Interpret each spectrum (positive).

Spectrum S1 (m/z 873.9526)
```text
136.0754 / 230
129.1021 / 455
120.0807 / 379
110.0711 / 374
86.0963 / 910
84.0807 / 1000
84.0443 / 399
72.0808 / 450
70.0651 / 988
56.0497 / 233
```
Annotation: Fragments with one fitting formula: 136.0754 C8H10NO+, 129.1021 C6H13N2O+, 120.0807 C8H10N+, 110.0711 C5H8N3+, 86.0963 C5H12N+, 84.0807 C5H10N+, 84.0443 C4H6NO+, 72.0808 C4H10N+, 70.0651 C4H8N+, 56.0497 C3H6N+. Possible markers: 136.0754 (tyrosine immonium), 120.0807 (phenylalanine immonium), 110.0711 (histidine immonium). Formula: undetermined. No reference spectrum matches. tR 5.2 min.

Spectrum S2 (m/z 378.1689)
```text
247.0737 / 317 C9H15N2O4S+ (C6H13NO2 lost)
219.0794 / 1000 C8H15N2O3S+ (C7H13NO3 lost)
171.0762 / 795 C7H11N2O3+
153.0657 / 165 C7H9N2O2+
104.0527 / 465 C4H10NS+
88.0392 / 164 C3H6NO2+
86.0963 / 413 C5H12N+
70.0650 / 351 C4H8N+
61.0107 / 333 C2H5S+
56.0497 / 755 C3H6N+
```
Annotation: Likely formula C15H27N3O6S ([M+H]+, ion C15H28N3O6S+). Likely class: Polypeptides. tR 3.8 min.
Structure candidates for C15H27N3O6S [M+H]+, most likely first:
- Asp-Met-Leu, CSCCC(NC(=O)C(N)CC(=O)O)C(=O)NC(CC(C)C)C(=O)O 7%
- Asp-Met-Ile, CCC(C)C(NC(=O)C(CCSC)NC(=O)C(N)CC(=O)O)C(=O)O 3%
- other 90%

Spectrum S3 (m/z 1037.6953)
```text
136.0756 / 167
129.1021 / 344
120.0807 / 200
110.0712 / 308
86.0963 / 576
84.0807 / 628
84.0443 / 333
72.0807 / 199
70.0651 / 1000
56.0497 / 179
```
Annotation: Fragments with one fitting formula: 136.0756 C8H10NO+, 129.1021 C6H13N2O+, 120.0807 C8H10N+, 110.0712 C5H8N3+, 86.0963 C5H12N+, 84.0807 C5H10N+, 84.0443 C4H6NO+, 72.0807 C4H10N+, 70.0651 C4H8N+, 56.0497 C3H6N+. Possible markers: 136.0756 (tyrosine immonium), 120.0807 (phenylalanine immonium), 110.0712 (histidine immonium). Formula: undetermined. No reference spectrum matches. tR 4.9 min.

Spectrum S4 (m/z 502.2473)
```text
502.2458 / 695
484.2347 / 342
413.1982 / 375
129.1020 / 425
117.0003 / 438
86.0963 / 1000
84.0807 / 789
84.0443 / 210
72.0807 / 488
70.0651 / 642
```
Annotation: Fragments with one fitting formula: 129.1020 C6H13N2O+, 86.0963 C5H12N+, 84.0807 C5H10N+, 84.0443 C4H6NO+, 72.0807 C4H10N+, 70.0651 C4H8N+. Possible markers: 86.0963 (leucine or isoleucine immonium), 84.0807 (lysine or pipecolate immonium), 84.0443 (glutamate or glutamine fragment). Formula: undetermined. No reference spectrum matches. tR 3.8 min.

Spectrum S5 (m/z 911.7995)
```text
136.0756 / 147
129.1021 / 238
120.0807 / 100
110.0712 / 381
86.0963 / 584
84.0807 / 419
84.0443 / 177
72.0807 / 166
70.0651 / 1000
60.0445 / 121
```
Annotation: Fragments with one fitting formula: 136.0756 C8H10NO+, 129.1021 C6H13N2O+, 120.0807 C8H10N+, 110.0712 C5H8N3+, 86.0963 C5H12N+, 84.0807 C5H10N+, 84.0443 C4H6NO+, 72.0807 C4H10N+, 70.0651 C4H8N+, 60.0445 C2H6NO+. Possible markers: 110.0712 (histidine immonium), 86.0963 (leucine or isoleucine immonium), 84.0807 (lysine or pipecolate immonium). Formula: undetermined. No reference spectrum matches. tR 4.8 min.

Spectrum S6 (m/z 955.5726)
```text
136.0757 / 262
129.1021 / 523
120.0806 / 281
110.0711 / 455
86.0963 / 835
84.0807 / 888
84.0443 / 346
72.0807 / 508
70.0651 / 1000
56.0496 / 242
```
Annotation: Fragments with one fitting formula: 136.0757 C8H10NO+, 129.1021 C6H13N2O+, 120.0806 C8H10N+, 110.0711 C5H8N3+, 86.0963 C5H12N+, 84.0807 C5H10N+, 84.0443 C4H6NO+, 72.0807 C4H10N+, 70.0651 C4H8N+, 56.0496 C3H6N+. Possible markers: 136.0757 (tyrosine immonium), 120.0806 (phenylalanine immonium), 110.0711 (histidine immonium). Formula: undetermined. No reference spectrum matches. tR 5.0 min.

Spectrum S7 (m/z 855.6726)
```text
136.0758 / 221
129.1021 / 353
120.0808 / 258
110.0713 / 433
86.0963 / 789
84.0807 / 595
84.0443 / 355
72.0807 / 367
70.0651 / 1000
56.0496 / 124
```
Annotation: Fragments with one fitting formula: 136.0758 C8H10NO+, 129.1021 C6H13N2O+, 120.0808 C8H10N+, 110.0713 C5H8N3+, 86.0963 C5H12N+, 84.0807 C5H10N+, 84.0443 C4H6NO+, 72.0807 C4H10N+, 70.0651 C4H8N+, 56.0496 C3H6N+. Possible markers: 136.0758 (tyrosine immonium), 120.0808 (phenylalanine immonium), 110.0713 (histidine immonium). Formula: undetermined. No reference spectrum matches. tR 5.0 min.

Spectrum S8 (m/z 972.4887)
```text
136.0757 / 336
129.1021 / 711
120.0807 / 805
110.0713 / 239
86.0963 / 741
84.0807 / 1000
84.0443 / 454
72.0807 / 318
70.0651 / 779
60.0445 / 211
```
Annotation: Fragments with one fitting formula: 136.0757 C8H10NO+, 129.1021 C6H13N2O+, 120.0807 C8H10N+, 110.0713 C5H8N3+, 86.0963 C5H12N+, 84.0807 C5H10N+, 84.0443 C4H6NO+, 72.0807 C4H10N+, 70.0651 C4H8N+, 60.0445 C2H6NO+. Possible markers: 136.0757 (tyrosine immonium), 120.0807 (phenylalanine immonium), 110.0713 (histidine immonium). Formula: undetermined. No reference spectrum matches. tR 4.9 min.

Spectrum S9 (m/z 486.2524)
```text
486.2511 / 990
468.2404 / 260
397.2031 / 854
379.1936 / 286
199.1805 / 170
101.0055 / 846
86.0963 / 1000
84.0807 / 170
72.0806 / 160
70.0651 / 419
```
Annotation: Fragments with one fitting formula: 86.0963 C5H12N+, 84.0807 C5H10N+, 72.0806 C4H10N+, 70.0651 C4H8N+. Possible markers: 86.0963 (leucine or isoleucine immonium), 84.0807 (lysine or pipecolate immonium), 70.0651 (proline immonium). Formula candidates: C24H40NO7S+ (score 0.37, explains 88%). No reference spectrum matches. tR 4.2 min.

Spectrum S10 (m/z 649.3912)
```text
649.3875 / 173 C32H53N6O8+ precursor
284.1958 / 127 C14H26N3O3+
277.1541 / 122 C15H21N2O3+
249.1588 / 214 C14H21N2O2+
171.1126 / 211 C8H15N2O2+
143.1177 / 93 C7H15N2O+
136.0756 / 647 C8H10NO+
86.0963 / 1000 C5H12N+
72.0807 / 486 C4H10N+
70.0653 / 143 C4H8N+
```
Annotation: [M+H]+ of C32H52N6O8; a weak lead is CC(C)CC(NC(=O)C(NC(=O)C(C)NC(=O)C(C)NC(=O)C(CC(C)C)NC(=O)C(N)Cc1ccc(O)cc1)C(C)C)C(=O)O or something close to it. tR 4.7 min.
Structure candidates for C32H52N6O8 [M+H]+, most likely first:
- CC(C)CC(NC(=O)C(NC(=O)C(C)NC(=O)C(C)NC(=O)C(CC(C)C)NC(=O)C(N)Cc1ccc(O)cc1)C(C)C)C(=O)O 27%
- other 73%

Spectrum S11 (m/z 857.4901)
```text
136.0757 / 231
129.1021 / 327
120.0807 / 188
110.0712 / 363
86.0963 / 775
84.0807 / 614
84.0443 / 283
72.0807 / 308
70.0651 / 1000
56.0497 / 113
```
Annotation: Fragments with one fitting formula: 136.0757 C8H10NO+, 129.1021 C6H13N2O+, 120.0807 C8H10N+, 110.0712 C5H8N3+, 86.0963 C5H12N+, 84.0807 C5H10N+, 84.0443 C4H6NO+, 72.0807 C4H10N+, 70.0651 C4H8N+, 56.0497 C3H6N+. Possible markers: 136.0757 (tyrosine immonium), 120.0807 (phenylalanine immonium), 110.0712 (histidine immonium). Formula: undetermined. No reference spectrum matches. tR 5.1 min.

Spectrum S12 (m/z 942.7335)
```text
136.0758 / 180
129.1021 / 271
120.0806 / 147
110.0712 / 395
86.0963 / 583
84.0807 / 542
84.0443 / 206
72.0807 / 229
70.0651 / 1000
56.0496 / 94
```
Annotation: Fragments with one fitting formula: 136.0758 C8H10NO+, 129.1021 C6H13N2O+, 120.0806 C8H10N+, 110.0712 C5H8N3+, 86.0963 C5H12N+, 84.0807 C5H10N+, 84.0443 C4H6NO+, 72.0807 C4H10N+, 70.0651 C4H8N+, 56.0496 C3H6N+. Possible markers: 136.0758 (tyrosine immonium), 110.0712 (histidine immonium), 86.0963 (leucine or isoleucine immonium). Formula: undetermined. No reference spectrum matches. tR 5.0 min.

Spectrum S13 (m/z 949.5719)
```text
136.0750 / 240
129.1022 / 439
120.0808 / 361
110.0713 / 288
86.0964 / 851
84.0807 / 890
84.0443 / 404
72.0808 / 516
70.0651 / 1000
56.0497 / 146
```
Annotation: Fragments with one fitting formula: 129.1022 C6H13N2O+, 120.0808 C8H10N+, 110.0713 C5H8N3+, 86.0964 C5H12N+, 84.0807 C5H10N+, 84.0443 C4H6NO+, 72.0808 C4H10N+, 70.0651 C4H8N+, 56.0497 C3H6N+. Possible markers: 120.0808 (phenylalanine immonium), 110.0713 (histidine immonium), 86.0964 (leucine or isoleucine immonium). Formula: undetermined. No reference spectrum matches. tR 5.1 min.

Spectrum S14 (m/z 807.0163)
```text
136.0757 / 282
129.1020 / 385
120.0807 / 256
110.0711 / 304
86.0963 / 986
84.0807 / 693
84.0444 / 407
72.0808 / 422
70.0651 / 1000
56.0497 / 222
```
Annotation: Fragments with one fitting formula: 136.0757 C8H10NO+, 129.1020 C6H13N2O+, 120.0807 C8H10N+, 110.0711 C5H8N3+, 86.0963 C5H12N+, 84.0807 C5H10N+, 84.0444 C4H6NO+, 72.0808 C4H10N+, 70.0651 C4H8N+, 56.0497 C3H6N+. Possible markers: 136.0757 (tyrosine immonium), 120.0807 (phenylalanine immonium), 110.0711 (histidine immonium). Formula: undetermined. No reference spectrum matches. tR 5.1 min.

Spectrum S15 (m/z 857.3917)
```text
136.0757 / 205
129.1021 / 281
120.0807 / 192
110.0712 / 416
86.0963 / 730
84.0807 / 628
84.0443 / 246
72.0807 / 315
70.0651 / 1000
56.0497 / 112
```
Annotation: Fragments with one fitting formula: 136.0757 C8H10NO+, 129.1021 C6H13N2O+, 120.0807 C8H10N+, 110.0712 C5H8N3+, 86.0963 C5H12N+, 84.0807 C5H10N+, 84.0443 C4H6NO+, 72.0807 C4H10N+, 70.0651 C4H8N+, 56.0497 C3H6N+. Possible markers: 136.0757 (tyrosine immonium), 120.0807 (phenylalanine immonium), 110.0712 (histidine immonium). Formula: undetermined. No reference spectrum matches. tR 5.0 min.

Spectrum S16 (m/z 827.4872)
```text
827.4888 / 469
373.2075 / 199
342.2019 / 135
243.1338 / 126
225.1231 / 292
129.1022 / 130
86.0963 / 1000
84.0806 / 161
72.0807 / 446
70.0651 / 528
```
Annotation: Fragments with one fitting formula: 129.1022 C6H13N2O+, 86.0963 C5H12N+, 84.0806 C5H10N+, 72.0807 C4H10N+, 70.0651 C4H8N+. Possible markers: 86.0963 (leucine or isoleucine immonium), 84.0806 (lysine or pipecolate immonium), 70.0651 (proline immonium). Formula: undetermined. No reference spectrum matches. tR 4.2 min.

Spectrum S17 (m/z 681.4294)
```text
681.4288 / 441 C32H57N8O8+ precursor
449.2870 / 171 C22H37N6O4+
237.1340 / 295
209.1393 / 385 C10H17N4O+
164.1183 / 314 C9H14N3+
120.0806 / 202 C8H10N+
110.0712 / 1000 C5H8N3+
86.0963 / 259 C5H12N+
72.0807 / 240 C4H10N+
70.0651 / 339 C4H8N+
```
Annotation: Likely formula C32H56N8O8 ([M+H]+, ion C32H57N8O8+). tR 4.2 min.

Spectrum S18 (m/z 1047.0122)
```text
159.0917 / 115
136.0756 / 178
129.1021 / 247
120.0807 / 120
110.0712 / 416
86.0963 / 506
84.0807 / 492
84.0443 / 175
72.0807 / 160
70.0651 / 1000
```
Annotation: Fragments with one fitting formula: 159.0917 C10H11N2+, 136.0756 C8H10NO+, 129.1021 C6H13N2O+, 120.0807 C8H10N+, 110.0712 C5H8N3+, 86.0963 C5H12N+, 84.0807 C5H10N+, 84.0443 C4H6NO+, 72.0807 C4H10N+, 70.0651 C4H8N+. Possible markers: 136.0756 (tyrosine immonium), 110.0712 (histidine immonium), 86.0963 (leucine or isoleucine immonium). Formula: undetermined. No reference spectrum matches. tR 4.9 min.

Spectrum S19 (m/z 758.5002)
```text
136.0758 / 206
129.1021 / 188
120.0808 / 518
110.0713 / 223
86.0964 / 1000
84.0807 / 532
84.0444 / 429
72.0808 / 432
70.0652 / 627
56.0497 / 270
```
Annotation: Fragments with one fitting formula: 136.0758 C8H10NO+, 129.1021 C6H13N2O+, 120.0808 C8H10N+, 110.0713 C5H8N3+, 86.0964 C5H12N+, 84.0807 C5H10N+, 84.0444 C4H6NO+, 72.0808 C4H10N+, 70.0652 C4H8N+, 56.0497 C3H6N+. Possible markers: 136.0758 (tyrosine immonium), 120.0808 (phenylalanine immonium), 110.0713 (histidine immonium). Formula: undetermined. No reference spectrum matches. tR 5.1 min.

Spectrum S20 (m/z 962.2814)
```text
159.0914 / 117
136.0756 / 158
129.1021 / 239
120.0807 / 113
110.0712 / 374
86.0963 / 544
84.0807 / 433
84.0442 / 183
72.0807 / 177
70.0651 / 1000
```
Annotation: Fragments with one fitting formula: 159.0914 C10H11N2+, 136.0756 C8H10NO+, 129.1021 C6H13N2O+, 120.0807 C8H10N+, 110.0712 C5H8N3+, 86.0963 C5H12N+, 84.0807 C5H10N+, 84.0442 C4H6NO+, 72.0807 C4H10N+, 70.0651 C4H8N+. Possible markers: 136.0756 (tyrosine immonium), 110.0712 (histidine immonium), 86.0963 (leucine or isoleucine immonium). Formula: undetermined. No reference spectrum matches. tR 4.8 min.

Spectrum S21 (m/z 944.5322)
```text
944.5306 / 908 C43H70N13O11+ precursor
242.1489 / 175 C11H20N3O3+
175.1195 / 117 C6H15N4O2+
169.1333 / 245 C9H17N2O+
120.0807 / 153 C8H10N+
101.0708 / 326 C4H9N2O+
86.0963 / 1000 C5H12N+
84.0442 / 455 C4H6NO+
72.0806 / 140 C4H10N+
70.0651 / 967 C4H8N+
```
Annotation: Ion formula probably C43H70N13O11+. tR 4.1 min.

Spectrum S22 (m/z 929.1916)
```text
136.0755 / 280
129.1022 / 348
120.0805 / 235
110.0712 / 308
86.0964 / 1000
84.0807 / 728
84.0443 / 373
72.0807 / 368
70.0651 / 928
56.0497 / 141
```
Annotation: Fragments with one fitting formula: 136.0755 C8H10NO+, 129.1022 C6H13N2O+, 120.0805 C8H10N+, 110.0712 C5H8N3+, 86.0964 C5H12N+, 84.0807 C5H10N+, 84.0443 C4H6NO+, 72.0807 C4H10N+, 70.0651 C4H8N+, 56.0497 C3H6N+. Possible markers: 136.0755 (tyrosine immonium), 120.0805 (phenylalanine immonium), 110.0712 (histidine immonium). Formula: undetermined. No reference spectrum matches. tR 5.1 min.

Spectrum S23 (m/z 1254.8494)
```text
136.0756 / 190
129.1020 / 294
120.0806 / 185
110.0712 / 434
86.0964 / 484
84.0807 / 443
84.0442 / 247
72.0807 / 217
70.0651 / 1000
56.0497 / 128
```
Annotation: Fragments with one fitting formula: 136.0756 C8H10NO+, 129.1020 C6H13N2O+, 120.0806 C8H10N+, 110.0712 C5H8N3+, 86.0964 C5H12N+, 84.0807 C5H10N+, 84.0442 C4H6NO+, 72.0807 C4H10N+, 70.0651 C4H8N+, 56.0497 C3H6N+. Possible markers: 136.0756 (tyrosine immonium), 120.0806 (phenylalanine immonium), 110.0712 (histidine immonium). Formula: undetermined. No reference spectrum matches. tR 4.9 min.

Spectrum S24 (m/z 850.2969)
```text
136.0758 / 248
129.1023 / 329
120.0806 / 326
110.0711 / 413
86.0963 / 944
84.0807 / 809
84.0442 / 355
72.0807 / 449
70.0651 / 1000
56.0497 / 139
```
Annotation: Fragments with one fitting formula: 136.0758 C8H10NO+, 129.1023 C6H13N2O+, 120.0806 C8H10N+, 110.0711 C5H8N3+, 86.0963 C5H12N+, 84.0807 C5H10N+, 84.0442 C4H6NO+, 72.0807 C4H10N+, 70.0651 C4H8N+, 56.0497 C3H6N+. Possible markers: 136.0758 (tyrosine immonium), 120.0806 (phenylalanine immonium), 110.0711 (histidine immonium). Formula: undetermined. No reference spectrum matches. tR 5.0 min.

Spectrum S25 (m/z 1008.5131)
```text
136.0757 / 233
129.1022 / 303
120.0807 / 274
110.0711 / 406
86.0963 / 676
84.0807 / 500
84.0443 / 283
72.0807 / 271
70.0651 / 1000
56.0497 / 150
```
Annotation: Fragments with one fitting formula: 136.0757 C8H10NO+, 129.1022 C6H13N2O+, 120.0807 C8H10N+, 110.0711 C5H8N3+, 86.0963 C5H12N+, 84.0807 C5H10N+, 84.0443 C4H6NO+, 72.0807 C4H10N+, 70.0651 C4H8N+, 56.0497 C3H6N+. Possible markers: 136.0757 (tyrosine immonium), 120.0807 (phenylalanine immonium), 110.0711 (histidine immonium). Formula: undetermined. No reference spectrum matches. tR 4.9 min.

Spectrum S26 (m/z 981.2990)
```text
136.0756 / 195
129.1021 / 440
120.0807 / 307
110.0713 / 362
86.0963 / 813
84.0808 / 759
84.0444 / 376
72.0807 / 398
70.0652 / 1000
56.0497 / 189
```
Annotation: Fragments with one fitting formula: 136.0756 C8H10NO+, 129.1021 C6H13N2O+, 120.0807 C8H10N+, 110.0713 C5H8N3+, 86.0963 C5H12N+, 84.0808 C5H10N+, 84.0444 C4H6NO+, 72.0807 C4H10N+, 70.0652 C4H8N+, 56.0497 C3H6N+. Possible markers: 136.0756 (tyrosine immonium), 120.0807 (phenylalanine immonium), 110.0713 (histidine immonium). Formula: undetermined. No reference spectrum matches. tR 5.1 min.

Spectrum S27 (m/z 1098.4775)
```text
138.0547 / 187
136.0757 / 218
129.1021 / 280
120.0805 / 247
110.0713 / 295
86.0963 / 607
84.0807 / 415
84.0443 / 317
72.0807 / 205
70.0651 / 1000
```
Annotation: Fragments with one fitting formula: 138.0547 C7H8NO2+, 136.0757 C8H10NO+, 129.1021 C6H13N2O+, 120.0805 C8H10N+, 110.0713 C5H8N3+, 86.0963 C5H12N+, 84.0807 C5H10N+, 84.0443 C4H6NO+, 72.0807 C4H10N+, 70.0651 C4H8N+. Possible markers: 136.0757 (tyrosine immonium), 120.0805 (phenylalanine immonium), 110.0713 (histidine immonium). Formula: undetermined. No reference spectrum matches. tR 4.9 min.

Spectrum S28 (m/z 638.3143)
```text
473.2337 / 663
202.0819 / 454 C7H12N3O4+
145.0967 / 352 C6H13N2O2+
100.0757 / 357 C5H10NO+
87.0552 / 391 C3H7N2O+
86.0962 / 510 C5H12N+
74.0597 / 407 C3H8NO+
72.0807 / 1000 C4H10N+
70.0650 / 524 C4H8N+
60.0444 / 609 C2H6NO+
```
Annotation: Ion formula probably C31H45N5NaO8+. This ion alone may not settle the call. tR 3.8 min.

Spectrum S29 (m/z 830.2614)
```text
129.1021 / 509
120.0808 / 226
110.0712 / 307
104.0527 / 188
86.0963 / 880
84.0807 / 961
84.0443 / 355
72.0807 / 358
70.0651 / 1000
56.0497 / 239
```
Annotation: Fragments with one fitting formula: 129.1021 C6H13N2O+, 120.0808 C8H10N+, 110.0712 C5H8N3+, 86.0963 C5H12N+, 84.0807 C5H10N+, 84.0443 C4H6NO+, 72.0807 C4H10N+, 70.0651 C4H8N+, 56.0497 C3H6N+. Possible markers: 120.0808 (phenylalanine immonium), 110.0712 (histidine immonium), 86.0963 (leucine or isoleucine immonium). Formula: undetermined. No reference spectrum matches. tR 4.9 min.

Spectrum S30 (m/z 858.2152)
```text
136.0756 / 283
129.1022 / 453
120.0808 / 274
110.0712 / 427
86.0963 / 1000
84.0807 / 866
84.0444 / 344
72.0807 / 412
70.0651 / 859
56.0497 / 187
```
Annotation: Fragments with one fitting formula: 136.0756 C8H10NO+, 129.1022 C6H13N2O+, 120.0808 C8H10N+, 110.0712 C5H8N3+, 86.0963 C5H12N+, 84.0807 C5H10N+, 84.0444 C4H6NO+, 72.0807 C4H10N+, 70.0651 C4H8N+, 56.0497 C3H6N+. Possible markers: 136.0756 (tyrosine immonium), 120.0808 (phenylalanine immonium), 110.0712 (histidine immonium). Formula: undetermined. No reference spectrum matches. tR 5.1 min.

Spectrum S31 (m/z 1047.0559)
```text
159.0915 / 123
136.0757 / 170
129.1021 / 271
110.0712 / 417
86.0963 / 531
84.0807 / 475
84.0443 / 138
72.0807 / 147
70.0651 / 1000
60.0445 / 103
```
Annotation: Fragments with one fitting formula: 159.0915 C10H11N2+, 136.0757 C8H10NO+, 129.1021 C6H13N2O+, 110.0712 C5H8N3+, 86.0963 C5H12N+, 84.0807 C5H10N+, 84.0443 C4H6NO+, 72.0807 C4H10N+, 70.0651 C4H8N+, 60.0445 C2H6NO+. Possible markers: 136.0757 (tyrosine immonium), 110.0712 (histidine immonium), 86.0963 (leucine or isoleucine immonium). Formula: undetermined. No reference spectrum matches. tR 4.8 min.

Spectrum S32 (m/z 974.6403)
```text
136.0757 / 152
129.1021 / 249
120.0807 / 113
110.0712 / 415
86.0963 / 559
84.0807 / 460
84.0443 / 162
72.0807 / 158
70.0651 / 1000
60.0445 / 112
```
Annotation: Fragments with one fitting formula: 136.0757 C8H10NO+, 129.1021 C6H13N2O+, 120.0807 C8H10N+, 110.0712 C5H8N3+, 86.0963 C5H12N+, 84.0807 C5H10N+, 84.0443 C4H6NO+, 72.0807 C4H10N+, 70.0651 C4H8N+, 60.0445 C2H6NO+. Possible markers: 136.0757 (tyrosine immonium), 110.0712 (histidine immonium), 86.0963 (leucine or isoleucine immonium). Formula: undetermined. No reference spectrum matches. tR 4.9 min.

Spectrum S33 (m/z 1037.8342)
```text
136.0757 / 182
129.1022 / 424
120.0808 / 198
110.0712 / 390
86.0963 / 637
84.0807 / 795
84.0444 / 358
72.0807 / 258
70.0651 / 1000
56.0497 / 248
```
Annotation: Fragments with one fitting formula: 136.0757 C8H10NO+, 129.1022 C6H13N2O+, 120.0808 C8H10N+, 110.0712 C5H8N3+, 86.0963 C5H12N+, 84.0807 C5H10N+, 84.0444 C4H6NO+, 72.0807 C4H10N+, 70.0651 C4H8N+, 56.0497 C3H6N+. Possible markers: 136.0757 (tyrosine immonium), 120.0808 (phenylalanine immonium), 110.0712 (histidine immonium). Formula: undetermined. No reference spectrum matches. tR 5.0 min.

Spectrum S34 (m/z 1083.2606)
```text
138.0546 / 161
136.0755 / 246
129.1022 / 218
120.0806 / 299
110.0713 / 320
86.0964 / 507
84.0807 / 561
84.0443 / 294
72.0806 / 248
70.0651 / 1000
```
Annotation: Fragments with one fitting formula: 138.0546 C7H8NO2+, 136.0755 C8H10NO+, 129.1022 C6H13N2O+, 120.0806 C8H10N+, 110.0713 C5H8N3+, 86.0964 C5H12N+, 84.0807 C5H10N+, 84.0443 C4H6NO+, 72.0806 C4H10N+, 70.0651 C4H8N+. Possible markers: 136.0755 (tyrosine immonium), 120.0806 (phenylalanine immonium), 110.0713 (histidine immonium). Formula: undetermined. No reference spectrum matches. tR 4.9 min.

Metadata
Organism or sample type: Mus musculus
Instrument: Q Exactive
Data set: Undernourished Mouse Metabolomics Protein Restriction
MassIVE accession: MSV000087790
